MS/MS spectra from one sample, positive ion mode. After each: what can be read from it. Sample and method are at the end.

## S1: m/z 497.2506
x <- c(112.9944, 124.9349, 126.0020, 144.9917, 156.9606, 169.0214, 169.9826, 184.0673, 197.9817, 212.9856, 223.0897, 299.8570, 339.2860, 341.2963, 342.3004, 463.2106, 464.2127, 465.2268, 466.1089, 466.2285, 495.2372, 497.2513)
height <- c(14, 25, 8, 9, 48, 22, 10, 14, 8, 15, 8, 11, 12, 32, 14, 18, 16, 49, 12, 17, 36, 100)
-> Neutral losses: CH4O to 465.2268. It comes off at 11.0 min.

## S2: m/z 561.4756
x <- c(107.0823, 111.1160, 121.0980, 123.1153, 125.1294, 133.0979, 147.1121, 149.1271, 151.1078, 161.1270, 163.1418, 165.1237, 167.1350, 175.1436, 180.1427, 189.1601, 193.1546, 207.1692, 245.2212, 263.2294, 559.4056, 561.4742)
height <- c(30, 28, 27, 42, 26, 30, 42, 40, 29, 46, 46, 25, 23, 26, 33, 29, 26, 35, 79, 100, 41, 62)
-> By mass alone: 163.1418 C7H19N2O2+, 111.1160 C8H15+. It comes off at 11.0 min.

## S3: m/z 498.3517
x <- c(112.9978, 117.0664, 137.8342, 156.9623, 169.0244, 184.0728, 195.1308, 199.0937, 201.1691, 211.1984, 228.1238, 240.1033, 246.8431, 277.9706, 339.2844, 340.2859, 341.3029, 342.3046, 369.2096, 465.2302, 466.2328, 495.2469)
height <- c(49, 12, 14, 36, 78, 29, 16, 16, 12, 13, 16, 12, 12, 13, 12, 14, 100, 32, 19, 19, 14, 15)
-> Ion formula probably C24H53NO7P+. A better scan would help confirm this. It comes off at 11.1 min.
Fragment ions: 112.9978 = CH6O4P+; 169.0244 = C4H10O5P+; 199.0937 = C10H15O4+; 228.1238 = C11H18NO4+; 339.2844 = C21H39O3+; 341.3029 = C21H41O3+

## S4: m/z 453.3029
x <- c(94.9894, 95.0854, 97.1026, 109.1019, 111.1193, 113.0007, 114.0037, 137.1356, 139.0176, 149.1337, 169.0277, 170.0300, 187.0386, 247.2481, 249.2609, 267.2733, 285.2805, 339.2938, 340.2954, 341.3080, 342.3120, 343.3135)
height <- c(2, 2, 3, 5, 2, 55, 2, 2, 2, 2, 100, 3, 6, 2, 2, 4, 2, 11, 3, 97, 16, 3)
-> Likely formula C22H45O7P ([M+H]+, ion C22H46O7P+). It comes off at 11.2 min.

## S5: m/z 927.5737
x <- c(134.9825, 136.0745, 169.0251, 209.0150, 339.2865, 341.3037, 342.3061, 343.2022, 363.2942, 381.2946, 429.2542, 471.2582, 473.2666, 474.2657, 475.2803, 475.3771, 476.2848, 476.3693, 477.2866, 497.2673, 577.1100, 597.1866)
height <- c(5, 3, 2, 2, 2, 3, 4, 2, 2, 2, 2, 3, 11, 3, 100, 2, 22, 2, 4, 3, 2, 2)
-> Ion formula probably C44H90NaO14P2+. It comes off at 11.2 min.

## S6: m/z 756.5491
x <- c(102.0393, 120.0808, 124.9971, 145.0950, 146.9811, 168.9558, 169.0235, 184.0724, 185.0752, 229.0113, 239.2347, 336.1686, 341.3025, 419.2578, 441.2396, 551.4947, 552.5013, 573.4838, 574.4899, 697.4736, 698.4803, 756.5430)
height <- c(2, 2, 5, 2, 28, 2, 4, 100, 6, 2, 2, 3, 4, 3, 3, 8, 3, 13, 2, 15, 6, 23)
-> Tentatively the lipid PC 34:3 (C42H78NO8P, [M+H]+). A better scan would help confirm this. It comes off at 11.5 min.
Fragment ions: 184.0724 = C5H15NO4P+; 573.4838 = C37H65O4+; 697.4736 = C39H70O8P+ loss of C3H9N; 698.4803 = C38H69NO8P+ loss of C4H10; 756.5430 = C42H79NO8P+ precursor

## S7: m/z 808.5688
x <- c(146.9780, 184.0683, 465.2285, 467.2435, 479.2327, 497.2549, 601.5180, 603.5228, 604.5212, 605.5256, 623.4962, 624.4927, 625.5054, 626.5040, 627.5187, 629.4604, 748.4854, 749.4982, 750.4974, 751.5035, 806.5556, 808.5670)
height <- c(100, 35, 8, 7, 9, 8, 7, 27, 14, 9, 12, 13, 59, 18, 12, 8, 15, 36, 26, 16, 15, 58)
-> Likely formula C42H82NO11P ([M+H]+, ion C42H83NO11P+). A better scan would help confirm this. It comes off at 11.6 min.
Structure candidates, most likely first: CCCCCCCCCCCCCCCC(=O)OCC(COP(=O)([O-])OCC[N+](C)(C)C)OC(=O)CCCCCCCC1OOC(CCCCCCCC)O1 as [M+H]+: 35%; CCCCCCCCCCCCCCCC(=O)OCC(COP(=O)(O)OCC[N+](C)(C)C)OC(=O)CCCCCCCC1OOOC1CCCCCCCC as [M]+: 4%; something else: 61%
Fragment ions: 601.5180 = C39H69O4+; 604.5212 = C38H70NO4+; 749.4982 = C39H74O11P+ loss of C3H9N; 751.5035 = C39H76O11P+ loss of C3H7N; 808.5670 = C42H83NO11P+ precursor

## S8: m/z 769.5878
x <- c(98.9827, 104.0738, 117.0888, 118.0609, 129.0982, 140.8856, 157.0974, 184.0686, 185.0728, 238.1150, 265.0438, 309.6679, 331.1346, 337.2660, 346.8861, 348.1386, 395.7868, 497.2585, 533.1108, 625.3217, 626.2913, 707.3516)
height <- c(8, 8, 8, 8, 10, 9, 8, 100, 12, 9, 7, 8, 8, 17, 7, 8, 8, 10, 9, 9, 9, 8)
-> Ion formula probably C43H82N2O7P+. It comes off at 12.1 min.

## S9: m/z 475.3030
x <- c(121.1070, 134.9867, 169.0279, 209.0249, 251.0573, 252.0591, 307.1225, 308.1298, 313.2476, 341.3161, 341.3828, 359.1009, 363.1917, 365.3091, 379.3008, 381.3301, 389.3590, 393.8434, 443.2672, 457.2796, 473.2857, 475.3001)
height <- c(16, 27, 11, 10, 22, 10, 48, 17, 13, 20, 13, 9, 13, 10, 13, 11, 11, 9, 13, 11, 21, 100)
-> Neutral losses: C6H10O5 to 313.2476. It comes off at 12.7 min.

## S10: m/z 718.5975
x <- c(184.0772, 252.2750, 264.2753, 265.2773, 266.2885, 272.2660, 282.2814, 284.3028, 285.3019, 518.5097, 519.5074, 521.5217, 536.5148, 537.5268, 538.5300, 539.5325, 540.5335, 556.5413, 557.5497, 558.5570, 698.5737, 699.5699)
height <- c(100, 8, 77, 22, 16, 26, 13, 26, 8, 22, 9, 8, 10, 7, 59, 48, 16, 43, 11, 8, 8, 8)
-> Neutral losses: C6H10O5 to 556.5413, C6H12O6 to 538.5300. It comes off at 12.9 min.

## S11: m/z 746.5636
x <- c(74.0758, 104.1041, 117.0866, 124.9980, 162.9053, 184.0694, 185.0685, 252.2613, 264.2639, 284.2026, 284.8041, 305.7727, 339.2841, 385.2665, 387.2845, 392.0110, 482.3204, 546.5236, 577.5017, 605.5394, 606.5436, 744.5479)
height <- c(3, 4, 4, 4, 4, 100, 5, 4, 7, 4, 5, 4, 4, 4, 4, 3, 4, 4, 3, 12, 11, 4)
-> Ion formula probably C41H81NO8P+. It comes off at 13.0 min.

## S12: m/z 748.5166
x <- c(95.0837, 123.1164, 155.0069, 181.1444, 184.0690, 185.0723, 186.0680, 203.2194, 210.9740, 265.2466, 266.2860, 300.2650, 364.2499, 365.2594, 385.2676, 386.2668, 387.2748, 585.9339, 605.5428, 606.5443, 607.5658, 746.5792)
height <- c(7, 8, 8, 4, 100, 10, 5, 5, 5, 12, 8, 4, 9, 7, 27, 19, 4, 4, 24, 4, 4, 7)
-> Ion formula probably C39H75NO10P+. A better scan would help confirm this. It comes off at 13.1 min.

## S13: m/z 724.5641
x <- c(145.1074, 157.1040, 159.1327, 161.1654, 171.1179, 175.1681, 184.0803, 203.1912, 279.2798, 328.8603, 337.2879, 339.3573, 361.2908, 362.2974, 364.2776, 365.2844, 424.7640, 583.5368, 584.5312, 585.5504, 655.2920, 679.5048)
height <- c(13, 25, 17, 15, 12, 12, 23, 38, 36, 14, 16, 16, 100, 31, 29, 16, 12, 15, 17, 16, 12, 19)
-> Neutral losses: C2H7N to 679.5048. By mass alone: 161.1654 C8H21N2O+. It comes off at 13.2 min.

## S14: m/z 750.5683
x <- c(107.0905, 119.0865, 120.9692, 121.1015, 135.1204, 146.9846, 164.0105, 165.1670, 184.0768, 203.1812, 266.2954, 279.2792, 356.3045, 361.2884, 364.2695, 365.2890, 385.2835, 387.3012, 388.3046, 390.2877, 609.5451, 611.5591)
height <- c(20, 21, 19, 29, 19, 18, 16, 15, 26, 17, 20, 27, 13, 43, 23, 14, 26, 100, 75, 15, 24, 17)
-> Neutral losses: C2H8NO4P to 609.5451. By mass alone: 121.1015 C9H13+. It comes off at 13.4 min.

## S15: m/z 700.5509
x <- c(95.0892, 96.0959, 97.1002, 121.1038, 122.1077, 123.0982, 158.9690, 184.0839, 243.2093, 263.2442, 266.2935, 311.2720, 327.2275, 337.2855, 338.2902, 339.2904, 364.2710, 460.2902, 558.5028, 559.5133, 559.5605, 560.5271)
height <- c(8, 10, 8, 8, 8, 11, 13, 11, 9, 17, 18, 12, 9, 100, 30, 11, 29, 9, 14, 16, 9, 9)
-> By mass alone: 97.1002 C7H13+. It comes off at 13.4 min.

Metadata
Sample origin: Homo sapiens
Acquired on: maXis
Preparation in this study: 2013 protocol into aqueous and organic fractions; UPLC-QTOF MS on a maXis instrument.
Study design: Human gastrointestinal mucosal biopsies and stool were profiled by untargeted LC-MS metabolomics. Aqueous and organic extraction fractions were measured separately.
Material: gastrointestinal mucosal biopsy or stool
Method: aqueous extract, maXis
Title: Human dataset
Repository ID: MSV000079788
